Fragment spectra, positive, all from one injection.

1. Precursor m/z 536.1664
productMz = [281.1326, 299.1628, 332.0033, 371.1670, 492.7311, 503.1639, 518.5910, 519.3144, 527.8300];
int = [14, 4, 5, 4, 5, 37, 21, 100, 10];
Reads as siloxane background ion. A better scan would help confirm this. Elutes at 227 s.

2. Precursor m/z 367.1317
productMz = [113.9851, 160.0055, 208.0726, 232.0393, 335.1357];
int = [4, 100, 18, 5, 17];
label = ["", "C5H6NO3S+", "C11H12O4+•", "", ""]
[M+H]+ of C17H22N2O5S; best candidate, uncertain: COC(=O)C(NC(=O)Cc1ccccc1)C1NC(C(=O)O)C(C)(C)S1. A better scan would help confirm this. Elutes at 229 s.
Chance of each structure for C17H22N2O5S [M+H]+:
  COC(=O)C(NC(=O)Cc1ccccc1)C1NC(C(=O)O)C(C)(C)S1 (0.67)
  other (0.33)

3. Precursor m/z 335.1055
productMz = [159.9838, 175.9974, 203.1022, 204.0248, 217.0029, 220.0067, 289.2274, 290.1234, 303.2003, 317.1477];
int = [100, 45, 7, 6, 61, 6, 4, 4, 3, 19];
Composition C16H19N2O4S+; not identified further. A better scan would help confirm this. Elutes at 230 s.

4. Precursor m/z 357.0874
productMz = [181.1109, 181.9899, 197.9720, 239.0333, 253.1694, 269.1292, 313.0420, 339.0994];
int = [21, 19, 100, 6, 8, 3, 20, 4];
label = ["", "C7H4NO3S+", "", "", "", "", "", ""]
[M+Na]+ of C16H18N2O4S; probably Penicillin G, CC1(C)SC2C(NC(=O)Cc3ccccc3)C(=O)N2C1C(=O)O or a near isomer. A better scan would help confirm this. Elutes at 233 s.
Chance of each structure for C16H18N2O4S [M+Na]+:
  Penicillin G, CC1(C)SC2C(NC(=O)Cc3ccccc3)C(=O)N2C1C(=O)O (0.83)
  other (0.17)

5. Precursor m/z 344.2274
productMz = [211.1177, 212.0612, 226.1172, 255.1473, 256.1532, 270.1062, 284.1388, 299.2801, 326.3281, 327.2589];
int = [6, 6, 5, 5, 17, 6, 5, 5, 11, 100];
Tentative composition C14H34NO8+. A better scan would help confirm this. Some main peaks are unassigned, so the spectrum may be mixed. Elutes at 235 s.

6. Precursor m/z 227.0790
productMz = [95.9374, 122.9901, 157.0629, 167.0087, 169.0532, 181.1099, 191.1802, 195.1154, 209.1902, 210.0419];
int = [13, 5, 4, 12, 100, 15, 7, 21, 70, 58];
Composition C11H12N2NaO2+; not identified further. A better scan would help confirm this. Elutes at 238 s.

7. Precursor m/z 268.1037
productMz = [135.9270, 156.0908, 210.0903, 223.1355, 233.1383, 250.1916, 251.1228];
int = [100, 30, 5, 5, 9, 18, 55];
Composition C10H14N5O4+; not identified further. A better scan would help confirm this. Some main peaks are unassigned, so the spectrum may be mixed. Elutes at 250 s.

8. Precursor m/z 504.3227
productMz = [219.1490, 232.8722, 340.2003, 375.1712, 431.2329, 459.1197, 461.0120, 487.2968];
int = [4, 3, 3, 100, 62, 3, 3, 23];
label = ["", "", "", "C21H28O4P+", "C25H36O4P+ (loss of C4H11N)", "", "", "C29H44O4P+ (loss of NH3)"]
Tentative composition C29H47NO4P+. Elutes at 259 s.
Chance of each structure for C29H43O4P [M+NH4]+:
  CC(C)(C)c1cc2c(c(C(C)(C)C)c1)OP(=O)(O)Oc1c(cc(C(C)(C)C)cc1C(C)(C)C)C2 (0.47)
  other (0.53)

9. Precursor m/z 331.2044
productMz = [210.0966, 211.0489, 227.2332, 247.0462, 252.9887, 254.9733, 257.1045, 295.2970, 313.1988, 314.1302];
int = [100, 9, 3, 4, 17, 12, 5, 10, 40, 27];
Composition C16H31N2O3S+; not identified further. A better scan would help confirm this. Some main peaks are unassigned, so the spectrum may be mixed. Elutes at 261 s.

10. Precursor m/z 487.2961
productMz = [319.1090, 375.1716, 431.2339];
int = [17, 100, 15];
label = ["C17H20O4P+", "C21H28O4P+", "C25H36O4P+ (loss of C4H8)"]
[M+H]+ of C29H43O4P; best candidate, uncertain: CC(C)(C)c1cc2c(c(C(C)(C)C)c1)OP(=O)(O)Oc1c(cc(C(C)(C)C)cc1C(C)(C)C)C2. Likely class: Organic phosphoric acids and derivatives. Elutes at 262 s.
Chance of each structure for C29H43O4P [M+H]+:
  CC(C)(C)c1cc2c(c(C(C)(C)C)c1)OP(=O)(O)Oc1c(cc(C(C)(C)C)cc1C(C)(C)C)C2 (0.52)
  CC(C)(C)c1ccc2c(C(C)(C)C)c1Cc1c(C(C)(C)C)ccc(c1C(C)(C)C)OP(=O)(O)O2 (0.04)
  COP1(=O)Oc2c(cc(C(C)(C)C)cc2C(C)(C)C)-c2cc(C(C)(C)C)cc(C(C)(C)C)c2O1 (0.04)
  CC(C)(C)c1cc2c(c(C(C)(C)C)c1)Cc1c(cc(C(C)(C)C)cc1C(C)(C)C)OP(=O)(O)O2 (0.04)
  other (0.36)

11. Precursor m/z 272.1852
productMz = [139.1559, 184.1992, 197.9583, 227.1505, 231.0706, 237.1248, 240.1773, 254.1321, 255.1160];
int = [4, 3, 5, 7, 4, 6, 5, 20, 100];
Tentative composition C14H26NO4+. A better scan would help confirm this. Some main peaks are unassigned, so the spectrum may be mixed. Elutes at 268 s.

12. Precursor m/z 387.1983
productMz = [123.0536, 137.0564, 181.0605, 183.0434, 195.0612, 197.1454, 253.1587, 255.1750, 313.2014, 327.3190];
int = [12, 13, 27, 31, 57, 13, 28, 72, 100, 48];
Tentative composition C17H32NaO8+. A better scan would help confirm this. Elutes at 269 s.

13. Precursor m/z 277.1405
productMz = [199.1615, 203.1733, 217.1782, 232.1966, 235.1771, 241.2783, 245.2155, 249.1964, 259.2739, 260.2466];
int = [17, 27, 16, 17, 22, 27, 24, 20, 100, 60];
Tentative composition C14H22NaO4+. A better scan would help confirm this. Some main peaks are unassigned, so the spectrum may be mixed. Elutes at 272 s.

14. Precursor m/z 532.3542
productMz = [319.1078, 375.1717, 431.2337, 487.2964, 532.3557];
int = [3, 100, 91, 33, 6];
Neutral losses: C2H7N to 487.2964. Tentative formulas, best first: C31H51NO4P+ (84% of fragment height). If right, neutral C31H50NO4P, [M+H]+. Under C31H51NO4P+: assigned ions: 487.2964 C29H44O4P+, 431.2337 C25H36O4P+, 375.1717 C21H28O4P+. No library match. Elutes at 275 s.

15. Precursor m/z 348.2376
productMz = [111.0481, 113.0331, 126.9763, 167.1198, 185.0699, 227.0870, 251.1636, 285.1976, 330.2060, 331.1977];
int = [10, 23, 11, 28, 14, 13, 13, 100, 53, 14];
Tentative composition C17H34NO6+. A better scan would help confirm this. Elutes at 278 s.

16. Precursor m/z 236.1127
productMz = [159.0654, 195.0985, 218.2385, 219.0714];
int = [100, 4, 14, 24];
label = ["C7H11O4+ (loss of C2H7NO2)", "", "", ""]
Tentative composition C9H18NO6+. A better scan would help confirm this. Elutes at 287 s.
Chance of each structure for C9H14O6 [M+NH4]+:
  triacetin, CC(=O)OCC(COC(C)=O)OC(C)=O (0.35)
  other (0.65)

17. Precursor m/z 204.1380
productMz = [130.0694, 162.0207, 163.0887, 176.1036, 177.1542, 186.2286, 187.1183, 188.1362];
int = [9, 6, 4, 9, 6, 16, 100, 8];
Tentative composition C13H18NO+. A better scan would help confirm this. Some main peaks are unassigned, so the spectrum may be mixed. Elutes at 299 s.

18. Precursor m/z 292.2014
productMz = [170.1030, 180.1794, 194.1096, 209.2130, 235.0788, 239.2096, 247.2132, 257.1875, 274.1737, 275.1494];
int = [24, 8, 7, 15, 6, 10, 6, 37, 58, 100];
Composition C16H26N3O2+; not identified further. A better scan would help confirm this. Elutes at 302 s.

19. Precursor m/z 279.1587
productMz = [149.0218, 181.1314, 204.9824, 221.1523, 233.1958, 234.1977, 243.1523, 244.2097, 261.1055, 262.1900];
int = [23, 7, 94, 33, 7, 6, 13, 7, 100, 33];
Tentative composition C16H23O4+. Some main peaks are unassigned, so the spectrum may be mixed. Elutes at 303 s.

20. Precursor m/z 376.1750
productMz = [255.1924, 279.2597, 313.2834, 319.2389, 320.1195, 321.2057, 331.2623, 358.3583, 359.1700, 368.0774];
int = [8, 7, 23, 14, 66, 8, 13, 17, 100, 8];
Tentative composition C20H26NO6+. A better scan would help confirm this. Elutes at 307 s.

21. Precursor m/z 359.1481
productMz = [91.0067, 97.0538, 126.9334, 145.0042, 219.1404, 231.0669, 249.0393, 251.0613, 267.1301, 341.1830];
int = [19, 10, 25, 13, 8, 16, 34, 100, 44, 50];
Tentative composition C20H23O6+. A better scan would help confirm this. Some main peaks are unassigned, so the spectrum may be mixed. Elutes at 312 s.

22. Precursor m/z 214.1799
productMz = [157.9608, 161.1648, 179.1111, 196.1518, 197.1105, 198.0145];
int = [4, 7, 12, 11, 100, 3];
Tentative composition C12H24NO2+. A better scan would help confirm this. Some main peaks are unassigned, so the spectrum may be mixed. Elutes at 316 s.

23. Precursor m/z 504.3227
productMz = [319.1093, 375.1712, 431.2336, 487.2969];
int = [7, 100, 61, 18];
label = ["C17H20O4P+", "C21H28O4P+", "C25H36O4P+ (loss of C4H11N)", "C29H44O4P+ (loss of NH3)"]
Tentative composition C29H47NO4P+. Elutes at 318 s.
Chance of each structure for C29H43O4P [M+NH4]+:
  CC(C)(C)c1cc2c(c(C(C)(C)C)c1)OP(=O)(O)Oc1c(cc(C(C)(C)C)cc1C(C)(C)C)C2 (0.47)
  other (0.53)

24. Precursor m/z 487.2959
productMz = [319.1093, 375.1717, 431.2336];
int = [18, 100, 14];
label = ["C17H20O4P+", "C21H28O4P+", "C25H36O4P+ (loss of C4H8)"]
[M+H]+ of C29H43O4P; best candidate, uncertain: CC(C)(C)c1cc2c(c(C(C)(C)C)c1)OP(=O)(O)Oc1c(cc(C(C)(C)C)cc1C(C)(C)C)C2. Likely class: Organic phosphoric acids and derivatives. Elutes at 320 s.
Chance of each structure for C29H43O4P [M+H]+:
  CC(C)(C)c1cc2c(c(C(C)(C)C)c1)OP(=O)(O)Oc1c(cc(C(C)(C)C)cc1C(C)(C)C)C2 (0.52)
  CC(C)(C)c1ccc2c(C(C)(C)C)c1Cc1c(C(C)(C)C)ccc(c1C(C)(C)C)OP(=O)(O)O2 (0.04)
  COP1(=O)Oc2c(cc(C(C)(C)C)cc2C(C)(C)C)-c2cc(C(C)(C)C)cc(C(C)(C)C)c2O1 (0.04)
  CC(C)(C)c1cc2c(c(C(C)(C)C)c1)Cc1c(cc(C(C)(C)C)cc1C(C)(C)C)OP(=O)(O)O2 (0.04)
  other (0.36)

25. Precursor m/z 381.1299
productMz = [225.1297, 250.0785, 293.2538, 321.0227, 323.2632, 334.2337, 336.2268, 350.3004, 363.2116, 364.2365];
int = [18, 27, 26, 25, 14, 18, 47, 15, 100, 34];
Tentative composition C20H22NaO6+. A better scan would help confirm this. Elutes at 324 s.

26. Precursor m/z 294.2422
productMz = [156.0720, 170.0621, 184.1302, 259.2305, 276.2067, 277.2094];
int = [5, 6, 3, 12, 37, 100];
Tentative composition C18H32NO2+. Some main peaks are unassigned, so the spectrum may be mixed. Elutes at 325 s.

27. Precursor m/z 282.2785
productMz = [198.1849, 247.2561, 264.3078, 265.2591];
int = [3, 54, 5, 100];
Composition C18H36NO+; not identified further. A better scan would help confirm this. Some main peaks are unassigned, so the spectrum may be mixed. Elutes at 329 s.

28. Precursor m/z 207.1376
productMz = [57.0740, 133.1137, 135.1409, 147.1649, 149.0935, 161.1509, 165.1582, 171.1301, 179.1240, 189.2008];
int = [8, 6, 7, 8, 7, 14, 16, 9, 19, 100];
Composition C13H19O2+; not identified further. A better scan would help confirm this. Some main peaks are unassigned, so the spectrum may be mixed. Elutes at 330 s.

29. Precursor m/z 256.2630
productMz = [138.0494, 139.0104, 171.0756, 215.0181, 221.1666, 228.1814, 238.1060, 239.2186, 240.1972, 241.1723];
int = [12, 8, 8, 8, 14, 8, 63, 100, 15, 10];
Tentative composition C16H34NO+. Elutes at 332 s.

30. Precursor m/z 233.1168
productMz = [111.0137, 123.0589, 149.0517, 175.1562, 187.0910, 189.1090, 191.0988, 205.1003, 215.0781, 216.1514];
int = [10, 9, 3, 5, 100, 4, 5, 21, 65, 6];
Composition C14H17O3+; not identified further. A better scan would help confirm this. Some main peaks are unassigned, so the spectrum may be mixed. Elutes at 333 s.

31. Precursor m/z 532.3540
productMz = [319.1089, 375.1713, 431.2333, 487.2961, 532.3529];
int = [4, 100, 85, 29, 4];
Neutral losses: C2H7N to 487.2961. Tentative formulas, best first: C31H51NO4P+ (93% of fragment height). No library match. Elutes at 338 s.

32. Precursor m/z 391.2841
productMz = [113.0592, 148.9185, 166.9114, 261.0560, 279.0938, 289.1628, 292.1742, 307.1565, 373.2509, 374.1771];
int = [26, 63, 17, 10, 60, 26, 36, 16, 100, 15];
Tentative composition C24H39O4+. A better scan would help confirm this. Some main peaks are unassigned, so the spectrum may be mixed. Elutes at 341 s.

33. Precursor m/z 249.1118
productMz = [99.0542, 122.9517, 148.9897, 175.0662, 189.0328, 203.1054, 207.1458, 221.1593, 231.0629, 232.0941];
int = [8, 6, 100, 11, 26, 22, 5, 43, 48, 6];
Composition C14H17O4+; not identified further. A better scan would help confirm this. Some main peaks are unassigned, so the spectrum may be mixed. Elutes at 342 s.

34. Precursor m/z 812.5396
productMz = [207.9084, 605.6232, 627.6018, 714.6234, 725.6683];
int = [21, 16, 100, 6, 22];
Tentative composition C44H79NO10P+. This ion alone may not settle the call. Elutes at 343 s.

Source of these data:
Source: Homo sapiens
Instrument: LTQ Orbitrap Velos
Preparation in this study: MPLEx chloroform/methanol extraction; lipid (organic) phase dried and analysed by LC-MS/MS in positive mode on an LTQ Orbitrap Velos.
Time: 3 hours
Treatment: MERS-CoV delta16 mutant infection
Method: lipidomics, positive mode
Material: Calu-3 2B4 cells
Project: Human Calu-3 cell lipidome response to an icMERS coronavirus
